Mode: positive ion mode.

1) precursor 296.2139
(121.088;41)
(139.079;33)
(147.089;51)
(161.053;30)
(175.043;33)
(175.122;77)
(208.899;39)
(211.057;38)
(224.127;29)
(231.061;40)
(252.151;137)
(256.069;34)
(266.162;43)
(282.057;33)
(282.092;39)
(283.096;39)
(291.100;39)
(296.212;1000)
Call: Ion formula probably C19H26N3+. A better scan would help confirm this. Retention 4.8 min.

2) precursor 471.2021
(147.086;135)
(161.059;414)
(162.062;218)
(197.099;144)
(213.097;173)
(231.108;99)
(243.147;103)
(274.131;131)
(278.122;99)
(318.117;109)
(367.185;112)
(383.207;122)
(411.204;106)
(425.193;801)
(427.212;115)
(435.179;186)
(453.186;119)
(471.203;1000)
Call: Tentatively Limonin, CC1(C)OC2CC(=O)OCC23C1CC(=O)C1(C)C3CCC2(C)C(c3ccoc3)OC(=O)C3OC321 (C26H30O8, [M+H]+). Retention 4.8 min.

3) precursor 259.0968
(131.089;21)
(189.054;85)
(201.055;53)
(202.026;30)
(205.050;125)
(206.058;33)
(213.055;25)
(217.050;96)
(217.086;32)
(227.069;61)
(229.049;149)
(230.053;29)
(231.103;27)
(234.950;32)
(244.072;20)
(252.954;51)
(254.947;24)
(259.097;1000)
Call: C15H15O4+; most likely C15H14O4 as [M+H]+. No structure assigned. Retention 4.9 min.
Fragment ions: 259.097 C15H15O4+ precursor; 231.103 C14H15O3+ (CO lost); 229.049 C13H9O4+ (C2H6 lost); 227.069 C14H11O3+ (CH4O lost); 217.086 C13H13O3+ (C2H2O lost); 217.050 C12H9O4+ (C3H6 lost); 213.055 C13H9O3+ (C2H6O lost); 205.050 C11H9O4+ (C4H6 lost); 201.055 C12H9O3+ (C3H6O lost); 189.054 C11H9O3+ (C4H6O lost)

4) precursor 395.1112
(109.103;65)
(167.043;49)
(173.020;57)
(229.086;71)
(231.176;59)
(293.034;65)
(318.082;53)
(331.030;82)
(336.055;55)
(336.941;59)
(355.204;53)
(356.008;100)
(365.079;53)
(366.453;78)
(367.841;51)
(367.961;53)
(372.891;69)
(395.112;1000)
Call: Ion formula probably C20H20NaO7+. A better scan would help confirm this. Retention 4.9 min.

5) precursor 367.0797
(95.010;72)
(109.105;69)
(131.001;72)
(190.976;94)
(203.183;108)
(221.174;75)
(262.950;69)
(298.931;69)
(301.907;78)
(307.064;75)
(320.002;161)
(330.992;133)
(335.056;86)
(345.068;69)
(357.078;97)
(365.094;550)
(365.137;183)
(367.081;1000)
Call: Ion formula probably C18H16NaO7+. This ion alone may not settle the call. Retention 4.9 min.

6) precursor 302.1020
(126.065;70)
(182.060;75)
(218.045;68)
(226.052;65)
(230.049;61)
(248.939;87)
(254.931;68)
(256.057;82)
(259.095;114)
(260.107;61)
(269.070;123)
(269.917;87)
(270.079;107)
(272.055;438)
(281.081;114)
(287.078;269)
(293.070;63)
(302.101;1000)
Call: Ion formula probably C16H16NO5+. Retention 5.0 min.

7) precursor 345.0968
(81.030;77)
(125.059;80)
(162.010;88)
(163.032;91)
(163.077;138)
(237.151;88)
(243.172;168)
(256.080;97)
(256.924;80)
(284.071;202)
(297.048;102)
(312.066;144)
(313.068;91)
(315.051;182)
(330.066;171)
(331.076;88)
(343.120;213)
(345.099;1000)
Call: Ion formula probably C18H17O7+. Retention 5.0 min.

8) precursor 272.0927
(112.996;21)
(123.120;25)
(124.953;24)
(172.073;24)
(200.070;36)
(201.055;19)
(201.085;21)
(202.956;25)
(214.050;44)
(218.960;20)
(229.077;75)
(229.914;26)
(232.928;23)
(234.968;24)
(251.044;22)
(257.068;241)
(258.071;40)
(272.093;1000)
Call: C15H14NO4+; most likely C15H13NO4 as [M+H]+. No structure assigned. A better scan would help confirm this. Retention 5.0 min.
Fragment ions: 272.093 C15H14NO4+ precursor; 214.050 C12H8NO3+ (C3H6O lost); 201.055 C12H9O3+ (C3H5NO lost); 200.070 C12H10NO2+ (C3H4O2 lost)

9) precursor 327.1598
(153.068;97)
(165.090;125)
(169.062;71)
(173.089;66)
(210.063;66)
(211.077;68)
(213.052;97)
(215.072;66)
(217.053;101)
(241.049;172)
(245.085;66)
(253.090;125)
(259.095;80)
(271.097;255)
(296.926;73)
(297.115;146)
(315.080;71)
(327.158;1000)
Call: C20H23O4+; most likely C20H22O4 as [M+H]+. No structure assigned. Retention 5.1 min.

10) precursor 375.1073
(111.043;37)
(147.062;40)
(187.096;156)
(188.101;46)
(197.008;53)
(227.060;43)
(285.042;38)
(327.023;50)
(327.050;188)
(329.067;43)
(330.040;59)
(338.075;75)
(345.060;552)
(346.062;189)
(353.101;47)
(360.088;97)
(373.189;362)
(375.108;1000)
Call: C19H19O8+; most likely C19H18O8 as [M+H]+. No structure assigned. Retention 5.2 min.

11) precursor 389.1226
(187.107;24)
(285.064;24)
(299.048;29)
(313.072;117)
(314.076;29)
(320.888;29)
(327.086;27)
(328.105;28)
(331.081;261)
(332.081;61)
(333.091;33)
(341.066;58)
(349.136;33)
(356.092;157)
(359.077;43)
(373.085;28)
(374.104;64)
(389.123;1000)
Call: [M+H]+ of C20H20O8; probably Artemetin, COc1ccc(-c2oc3cc(OC)c(OC)c(O)c3c(=O)c2OC)cc1OC or a near isomer. Retention 5.3 min.
Candidates for C20H20O8 [M+H]+, with the chance of each: Artemetin, COc1ccc(-c2oc3cc(OC)c(OC)c(O)c3c(=O)c2OC)cc1OC: 0.31; 5-Hydroxyauranetin, COc1ccc(-c2oc3c(OC)c(OC)c(OC)c(O)c3c(=O)c2OC)cc1: 0.05; COc1cc(OC)cc(-c2oc3cc(OC)c(O)c(OC)c3c(=O)c2OC)c1: 0.04; something else: 0.60
Fragment ions: 389.123 C20H21O8+ precursor; 359.077 C18H15O8+ (C2H6 lost); 341.066 C18H13O7+ (C2H8O lost); 331.081 C17H15O7+ (C3H6O lost); 327.086 C18H15O6+ (C2H6O2 lost); 313.072 C17H13O6+ (C3H8O2 lost)

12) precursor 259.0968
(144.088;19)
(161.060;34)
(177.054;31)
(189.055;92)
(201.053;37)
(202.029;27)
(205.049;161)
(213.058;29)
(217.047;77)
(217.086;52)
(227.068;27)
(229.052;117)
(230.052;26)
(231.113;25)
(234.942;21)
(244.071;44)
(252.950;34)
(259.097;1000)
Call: C15H15O4+; most likely C15H14O4 as [M+H]+. No structure assigned. Retention 5.3 min.
Fragment ions: 259.097 C15H15O4+ precursor; 227.068 C14H11O3+ (CH4O lost); 217.086 C13H13O3+ (C2H2O lost); 217.047 C12H9O4+ (C3H6 lost); 205.049 C11H9O4+ (C4H6 lost); 201.053 C12H9O3+ (C3H6O lost); 189.055 C11H9O3+ (C4H6O lost); 177.054 C10H9O3+ (C5H6O lost); 161.060 C10H9O2+ (C5H6O2 lost)

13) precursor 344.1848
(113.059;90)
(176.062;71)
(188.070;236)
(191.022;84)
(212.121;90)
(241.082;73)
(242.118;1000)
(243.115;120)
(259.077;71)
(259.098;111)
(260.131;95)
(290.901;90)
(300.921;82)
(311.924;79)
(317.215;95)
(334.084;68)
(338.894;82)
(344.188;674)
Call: Ion formula probably C20H26NO4+. Retention 5.5 min.
Fragment ions: 344.188 C20H26NO4+ precursor; 243.115 C19H15+; 242.118 C15H16NO2+; 188.070 C11H10NO2+; 113.059 C6H9O2+

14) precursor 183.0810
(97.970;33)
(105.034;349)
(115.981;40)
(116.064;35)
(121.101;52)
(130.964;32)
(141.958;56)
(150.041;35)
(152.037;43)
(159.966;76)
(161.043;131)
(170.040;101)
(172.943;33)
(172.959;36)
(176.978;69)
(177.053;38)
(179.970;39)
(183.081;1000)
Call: Tentatively Benzophenone, O=C(c1ccccc1)c1ccccc1 or a related isomer (C13H10O, [M+H]+). Retention 5.6 min.

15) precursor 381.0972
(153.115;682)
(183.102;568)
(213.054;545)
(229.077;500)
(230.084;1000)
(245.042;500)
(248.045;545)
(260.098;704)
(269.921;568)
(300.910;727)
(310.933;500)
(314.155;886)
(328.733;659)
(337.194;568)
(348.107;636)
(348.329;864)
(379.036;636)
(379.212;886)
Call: Ion formula probably C19H18NaO7+. A better scan would help confirm this. Some main peaks are unassigned, so the spectrum may be mixed. Retention 5.6 min.

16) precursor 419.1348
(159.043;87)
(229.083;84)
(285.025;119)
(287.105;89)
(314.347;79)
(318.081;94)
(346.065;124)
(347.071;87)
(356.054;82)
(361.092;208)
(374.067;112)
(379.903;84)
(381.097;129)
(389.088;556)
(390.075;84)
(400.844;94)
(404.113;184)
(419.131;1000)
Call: Ion formula probably C21H23O9+. Retention 5.7 min.

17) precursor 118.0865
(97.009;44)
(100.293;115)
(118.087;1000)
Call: Ion formula probably C5H12NO2+. A better scan would help confirm this. Retention 5.7 min.

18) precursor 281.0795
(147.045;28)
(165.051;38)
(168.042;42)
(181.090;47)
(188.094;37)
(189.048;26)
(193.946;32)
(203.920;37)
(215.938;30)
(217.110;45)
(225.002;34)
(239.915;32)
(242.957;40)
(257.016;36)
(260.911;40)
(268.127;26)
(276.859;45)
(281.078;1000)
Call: Ion formula probably C15H14NaO4+. A better scan would help confirm this. Retention 5.8 min.

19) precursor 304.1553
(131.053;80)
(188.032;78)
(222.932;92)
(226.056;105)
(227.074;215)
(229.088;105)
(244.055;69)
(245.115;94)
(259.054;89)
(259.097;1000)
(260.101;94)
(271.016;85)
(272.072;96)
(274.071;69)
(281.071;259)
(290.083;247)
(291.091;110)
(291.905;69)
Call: Ion formula probably C17H22NO4+. A better scan would help confirm this. Retention 5.8 min.
Fragment ions: 259.097 C15H15O4+ (C2H7N lost); 245.115 C15H17O3+ (C2H5NO lost); 229.088 C14H13O3+ (C3H9NO lost); 188.032 C10H6NO3+

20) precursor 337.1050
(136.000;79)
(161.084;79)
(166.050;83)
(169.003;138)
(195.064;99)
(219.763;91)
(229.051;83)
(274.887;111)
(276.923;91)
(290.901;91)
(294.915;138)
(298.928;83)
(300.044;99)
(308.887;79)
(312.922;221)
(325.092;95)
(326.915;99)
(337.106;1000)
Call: Ion formula probably C18H18NaO5+. This ion alone may not settle the call. Retention 5.9 min.

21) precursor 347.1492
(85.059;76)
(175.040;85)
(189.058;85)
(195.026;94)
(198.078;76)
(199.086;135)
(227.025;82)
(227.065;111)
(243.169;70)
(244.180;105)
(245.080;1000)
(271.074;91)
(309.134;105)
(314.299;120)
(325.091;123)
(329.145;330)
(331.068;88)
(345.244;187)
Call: Ion formula probably C19H23O6+. Some main peaks are unassigned, so the spectrum may be mixed. Retention 5.9 min.

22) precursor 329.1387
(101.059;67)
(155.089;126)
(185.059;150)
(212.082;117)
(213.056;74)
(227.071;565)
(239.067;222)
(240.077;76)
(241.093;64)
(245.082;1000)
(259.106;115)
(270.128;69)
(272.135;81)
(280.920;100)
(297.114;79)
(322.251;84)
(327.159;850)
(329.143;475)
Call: C19H21O5+; most likely C19H20O5 as [M+H]+. No structure assigned. Retention 5.9 min.
Candidates for C19H20O5 [M+H]+, with the chance of each: CC#CC#CC(OC(=O)CC(C)C)c1cccc(O)c1C(=O)OC: 0.20; C=C(C)C1OC1c1c(OCC2OC2(C)C)ccc2ccc(=O)oc12: 0.03; something else: 0.77
Fragment ions: 297.114 C18H17O4+ (CH4O lost); 245.082 C14H13O4+ (C5H8O lost); 227.071 C14H11O3+; 213.056 C13H9O3+; 185.059 C12H9O2+; 101.059 C5H9O2+

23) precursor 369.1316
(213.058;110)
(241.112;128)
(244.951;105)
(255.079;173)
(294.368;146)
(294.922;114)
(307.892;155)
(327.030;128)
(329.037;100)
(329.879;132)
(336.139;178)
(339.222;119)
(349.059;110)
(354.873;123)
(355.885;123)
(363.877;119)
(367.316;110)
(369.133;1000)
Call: Ion formula probably C19H22NaO6+. A better scan would help confirm this. Some main peaks are unassigned, so the spectrum may be mixed. Retention 5.9 min.

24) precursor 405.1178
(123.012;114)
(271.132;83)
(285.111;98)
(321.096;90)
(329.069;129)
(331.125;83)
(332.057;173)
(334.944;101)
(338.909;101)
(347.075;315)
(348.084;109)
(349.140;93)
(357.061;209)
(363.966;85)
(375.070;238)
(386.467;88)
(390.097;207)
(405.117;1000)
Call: C20H21O9+; most likely C20H20O9 as [M+H]+. No structure assigned. Retention 6.0 min.

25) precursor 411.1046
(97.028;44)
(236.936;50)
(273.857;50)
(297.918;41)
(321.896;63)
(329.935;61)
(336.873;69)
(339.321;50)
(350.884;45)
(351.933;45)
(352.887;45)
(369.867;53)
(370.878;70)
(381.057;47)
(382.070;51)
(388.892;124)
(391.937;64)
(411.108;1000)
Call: Ion formula probably C20H20NaO8+. A better scan would help confirm this. Retention 6.0 min.

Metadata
Source: Citrus sinensis
Mass spectrometer: maXis 4G
Preparation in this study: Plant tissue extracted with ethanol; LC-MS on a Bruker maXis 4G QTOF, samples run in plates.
Run details: material: Leaf; genotype: rootstock: Sour Orange; hlb disease rating: 2; health: Survivor; strain: Parson Brown
Title: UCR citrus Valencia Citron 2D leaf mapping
